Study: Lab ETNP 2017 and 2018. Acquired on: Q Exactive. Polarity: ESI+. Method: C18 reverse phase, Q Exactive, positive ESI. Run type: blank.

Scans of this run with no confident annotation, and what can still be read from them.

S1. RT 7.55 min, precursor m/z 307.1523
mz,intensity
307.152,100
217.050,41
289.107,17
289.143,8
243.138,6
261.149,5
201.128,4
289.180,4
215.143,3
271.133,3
Best ion formula, uncertain: C15H24NaO5+. A better scan would help confirm this.

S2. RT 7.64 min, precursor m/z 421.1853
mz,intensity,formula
421.186,100,C22H29O8+ (precursor)
403.173,31,
357.169,22,C21H25O5+ loss of CH2O2 + H2O
311.164,19,C20H23O3+
171.117,19,C13H15+
135.081,18,C9H11O+
385.164,17,C22H25O6+ loss of 2 H2O
343.153,16,
375.181,15,C21H27O6+ loss of CH2O2
119.086,15,C9H11+
C22H29O8+; most likely C22H28O8 as [M+H]+. No structure assigned.
Candidates for C22H28O8 [M+H]+, with the chance of each: 10% CC1CC12C(=O)C1=C(C(=O)C2O)C2(C)CCCC(C)(CC(=O)O)C2C(O)C1OC=O; 90% not listed

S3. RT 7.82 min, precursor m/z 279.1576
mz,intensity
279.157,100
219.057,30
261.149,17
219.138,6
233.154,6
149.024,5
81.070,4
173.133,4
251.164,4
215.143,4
Low-mass fragments fit 173.133 C13H17+, 81.070 C6H9+.

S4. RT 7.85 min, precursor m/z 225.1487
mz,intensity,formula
121.101,100,C9H13+
168.981,99,
225.148,88,C13H21O3+ (precursor)
137.009,84,
207.138,56,C13H19O2+ loss of H2O
197.154,52,C12H21O2+ loss of CO
109.101,47,C8H13+
161.133,45,C12H17+ loss of CH2O2 + H2O
107.086,31,C8H11+
179.143,30,C12H19O+ loss of CH2O2
C13H21O3+; most likely C13H20O3 as [M+H]+. No structure assigned.

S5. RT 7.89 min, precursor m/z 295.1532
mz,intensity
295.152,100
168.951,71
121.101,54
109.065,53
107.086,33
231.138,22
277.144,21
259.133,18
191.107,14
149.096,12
Mass differences fit 2 H2O to 259.133, CH2O2 + H2O to 231.138, C6H10O4 to 149.096. Low-mass fragments fit 149.096 C10H13O+, 121.101 C9H13+, 109.065 C7H9O+, 107.086 C8H11+.

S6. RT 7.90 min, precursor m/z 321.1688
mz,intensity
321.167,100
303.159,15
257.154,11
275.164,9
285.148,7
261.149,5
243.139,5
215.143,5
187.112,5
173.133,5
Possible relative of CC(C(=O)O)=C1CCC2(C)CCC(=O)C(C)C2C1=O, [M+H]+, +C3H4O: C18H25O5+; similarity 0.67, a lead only. Mass differences fit H2O to 303.159, 2 H2O to 285.148, CH2O2 to 275.164, CH2O2 + H2O to 257.154. Low-mass fragments fit 173.133 C13H17+.

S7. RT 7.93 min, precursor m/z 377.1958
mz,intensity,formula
377.195,100,C21H29O6+ (precursor)
359.147,26,
359.185,22,C21H27O5+ loss of H2O
155.070,20,C8H11O3+
187.097,19,C9H15O4+
331.154,18,C19H23O5+ loss of C2H6O
313.181,18,C20H25O3+ loss of CH2O2 + H2O
313.144,17,C19H21O4+ loss of C2H8O2
341.175,14,C21H25O4+ loss of 2 H2O
285.149,14,C18H21O3+ loss of C3H8O3
C21H29O6+; most likely C21H28O6 as [M+H]+. No structure assigned.
Candidates for C21H28O6 [M+H]+, with the chance of each: 12% picrasin B, COC1=C(C)C2CC(=O)OC3CC4C(C)CC(O)C(=O)C4(C)C(C1=O)C32C; 88% not listed

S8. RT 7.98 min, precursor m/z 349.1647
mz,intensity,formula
349.164,100,C19H25O6+ (precursor)
331.154,31,C19H23O5+ loss of H2O
285.149,28,C18H21O3+ loss of CH2O2 + H2O
331.191,24,
303.159,24,C18H23O4+ loss of CH2O2
257.154,21,C17H21O2+ loss of C2H4O4
285.185,19,
313.143,17,C19H21O4+ loss of 2 H2O
243.138,17,C16H19O2+
313.180,14,
C19H25O6+; most likely C19H24O6 as [M+H]+. No structure assigned.

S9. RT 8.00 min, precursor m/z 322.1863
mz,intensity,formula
157.050,100,C7H9O4+
304.192,47,
121.065,25,C8H9O+
203.091,20,C9H15O5+
305.138,17,
304.160,16,
124.076,16,C7H10NO+
305.174,15,
276.166,13,
287.164,13,
Best ion formula, uncertain: C14H28NO7+. This ion alone may not settle the call.

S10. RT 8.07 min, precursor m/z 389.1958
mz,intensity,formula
389.196,100,C22H29O6+ (precursor)
212.201,31,
371.186,27,C22H27O5+ loss of H2O
325.180,25,C21H25O3+ loss of CH2O2 + H2O
343.191,18,C21H27O4+ loss of CH2O2
353.175,16,C22H25O4+ loss of 2 H2O
119.086,15,C9H11+
325.144,14,C20H21O4+ loss of C2H8O2
109.065,13,C7H9O+
133.101,13,C10H13+
The ion is C22H29O6+.
Candidates for C22H28O6 [M+H]+, with the chance of each: 44% Quassin, COC1=CC(C)C2CC3OC(=O)CC4C(C)=C(OC)C(=O)C(C2(C)C1=O)C34C; 7% COC1=CC(C)C2CC3OC(=O)C=C4C(C)C5OCOC5C(C43C)C2(C)C1=O; 49% not listed

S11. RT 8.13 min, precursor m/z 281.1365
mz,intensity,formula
281.137,100,C13H22NaO5+ (precursor)
263.165,22,
123.081,14,C8H11O+
221.154,14,
245.154,12,
119.086,10,C9H11+
151.076,8,C9H11O2+
217.159,8,
95.086,7,C7H11+
109.065,7,C7H9O+
Best ion formula, uncertain: C13H22NaO5+. This ion alone may not settle the call.

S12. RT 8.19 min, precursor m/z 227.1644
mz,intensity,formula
209.154,100,C13H21O2+ loss of H2O
181.178,21,
164.152,9,
153.091,7,C9H13O2+ loss of C4H10O
81.070,7,C6H9+
83.086,6,C6H11+
107.086,5,C8H11+
95.086,5,C7H11+
121.101,4,C9H13+
82.073,4,
C13H23O3+; most likely C13H22O3 as [M+H]+. No structure assigned.

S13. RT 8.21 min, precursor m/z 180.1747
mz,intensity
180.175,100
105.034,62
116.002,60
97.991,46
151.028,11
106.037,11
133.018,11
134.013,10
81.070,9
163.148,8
Best ion formula, uncertain: C12H22N+. A better scan would help confirm this. Much of the strong signal is not assigned to this ion.

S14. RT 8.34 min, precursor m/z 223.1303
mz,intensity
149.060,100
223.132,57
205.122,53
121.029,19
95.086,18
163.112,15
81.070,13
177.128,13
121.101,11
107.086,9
Best ion formula, uncertain: C11H20NaO3+. A better scan would help confirm this.

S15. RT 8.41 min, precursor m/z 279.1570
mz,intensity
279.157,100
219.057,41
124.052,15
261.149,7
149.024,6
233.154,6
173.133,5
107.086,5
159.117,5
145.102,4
The ion is C14H24NaO4+. This ion alone may not settle the call.

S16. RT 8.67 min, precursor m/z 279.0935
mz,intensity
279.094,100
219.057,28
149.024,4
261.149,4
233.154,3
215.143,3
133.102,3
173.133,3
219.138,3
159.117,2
The ion is C18H16OP+.

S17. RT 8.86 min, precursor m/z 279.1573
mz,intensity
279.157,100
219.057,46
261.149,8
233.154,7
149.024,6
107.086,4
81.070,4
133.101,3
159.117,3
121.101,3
Low-mass fragments fit 133.101 C10H13+, 121.101 C9H13+, 107.086 C8H11+, 81.070 C6H9+.

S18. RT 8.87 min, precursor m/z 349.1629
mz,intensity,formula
349.162,100,C17H26NaO6+ (precursor)
305.173,13,C16H26NaO4+ loss of CO2
331.153,12,
331.191,10,
285.185,7,
303.196,6,
303.159,6,
313.181,6,
285.149,6,
119.085,5,C9H11+
Best ion formula, uncertain: C17H26NaO6+. A better scan would help confirm this.

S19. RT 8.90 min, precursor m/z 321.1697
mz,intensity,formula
149.024,100,C8H5O3+
321.169,88,C18H25O5+ (precursor)
235.097,27,C13H15O4+ loss of C5H10O
89.060,19,
151.097,11,C6H15O4+
303.159,10,C18H23O4+ loss of H2O
257.154,9,C17H21O2+ loss of CH2O2 + H2O
275.165,8,C17H23O3+ loss of CH2O2
97.101,7,C7H13+
303.196,7,
C18H25O5+; most likely C18H24O5 as [M+H]+. No structure assigned. A better scan would help confirm this.

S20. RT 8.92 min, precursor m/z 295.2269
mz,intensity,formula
295.227,100,C18H31O3+ (precursor)
277.216,81,C18H29O2+ loss of H2O
277.180,29,
93.070,26,C7H9+
151.112,26,C10H15O+
95.086,25,C7H11+
99.081,22,C6H11O+
121.101,21,C9H13+
81.070,21,C6H9+
95.049,20,C6H7O+
C18H31O3+; most likely C18H30O3 as [M+H]+. No structure assigned.

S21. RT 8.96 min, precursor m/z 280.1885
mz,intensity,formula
280.188,100,C14H27NNaO3+ (precursor)
220.060,10,
219.057,6,
121.101,4,C9H13+
209.153,4,C13H21O2+ loss of CH6NNaO
95.086,4,C7H11+
262.150,4,
107.085,3,C8H11+
245.130,3,
187.148,3,C14H19+ loss of H8NNaO3
C14H27NNaO3+; most likely C14H27NO3 as [M+Na]+. No structure assigned. Class: Fatty Acyls. This ion alone may not settle the call.

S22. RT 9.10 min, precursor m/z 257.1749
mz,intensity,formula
221.154,100,C14H21O2+ loss of 2 H2O
239.165,52,C14H23O3+ loss of H2O
175.148,28,C13H19+ loss of CH6O4
185.133,17,C14H17+ loss of H8O4
193.159,17,C13H21O+ loss of CH2O2 + H2O
203.143,16,C14H19O+ loss of 3 H2O
257.175,15,C14H25O4+ (precursor)
123.081,14,C8H11O+
95.086,12,C7H11+
119.086,12,C9H11+
Tentatively the lipid FA 14:2;O2 (C14H24O4, [M+H]+).

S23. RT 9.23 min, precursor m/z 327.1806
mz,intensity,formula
209.154,100,C13H21O2+
195.102,37,C11H15O3+
213.112,13,C11H17O4+
225.112,13,C12H17O4+
107.086,4,C8H11+
153.091,4,C9H13O2+
167.107,3,
139.039,3,
101.023,3,
149.096,2,
C17H27O6+; most likely C17H26O6 as [M+H]+. No structure assigned.

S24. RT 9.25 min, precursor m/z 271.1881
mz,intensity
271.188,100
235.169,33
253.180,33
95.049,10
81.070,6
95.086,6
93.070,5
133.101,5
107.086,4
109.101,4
The ion is C13H28NaO4+. This ion alone may not settle the call.

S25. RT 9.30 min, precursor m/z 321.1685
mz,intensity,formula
321.169,100,C18H25O5+ (precursor)
303.197,12,
303.160,10,C18H23O4+ loss of H2O
89.060,10,
97.101,9,C7H13+
275.165,8,C17H23O3+ loss of CH2O2
151.097,8,C6H15O4+
257.154,8,C17H21O2+ loss of CH2O2 + H2O
119.086,7,C9H11+
107.086,7,C8H11+
C18H25O5+; most likely C18H24O5 as [M+H]+. No structure assigned.

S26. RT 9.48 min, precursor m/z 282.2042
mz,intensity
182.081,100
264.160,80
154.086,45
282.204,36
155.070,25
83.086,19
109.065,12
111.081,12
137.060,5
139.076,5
Low-mass fragments fit 83.086 C6H11+.

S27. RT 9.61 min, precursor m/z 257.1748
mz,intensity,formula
257.175,100,C14H25O4+ (precursor)
175.148,74,C13H19+ loss of CH6O4
119.086,39,C9H11+
193.159,36,C13H21O+ loss of CH2O2 + H2O
221.154,28,C14H21O2+ loss of 2 H2O
95.086,28,C7H11+
203.143,21,C14H19O+ loss of 3 H2O
137.096,21,C9H13O+
109.101,20,C8H13+
185.133,19,C14H17+ loss of H8O4
Tentatively the lipid FA 14:2;O2 (C14H24O4, [M+H]+).

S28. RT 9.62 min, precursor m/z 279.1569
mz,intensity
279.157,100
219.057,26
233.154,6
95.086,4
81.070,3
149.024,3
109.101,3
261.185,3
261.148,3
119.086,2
The ion is C14H24NaO4+. This ion alone may not settle the call.

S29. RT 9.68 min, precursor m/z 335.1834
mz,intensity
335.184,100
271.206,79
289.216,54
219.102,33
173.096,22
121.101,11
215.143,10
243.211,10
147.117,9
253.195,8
Best ion formula, uncertain: C17H28NaO5+. A better scan would help confirm this.

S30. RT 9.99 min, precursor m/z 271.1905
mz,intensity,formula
271.191,100,C15H27O4+ (precursor)
189.164,61,C14H21+ loss of CH6O4
235.169,51,C15H23O2+ loss of 2 H2O
133.101,47,C10H13+
207.174,33,C14H23O+ loss of CH2O2 + H2O
93.070,28,C7H9+
95.086,27,C7H11+
121.101,26,C9H13+
119.086,25,C9H11+
81.070,21,C6H9+
C15H27O4+; most likely C15H26O4 as [M+H]+. No structure assigned. Class: Fatty Acyls.
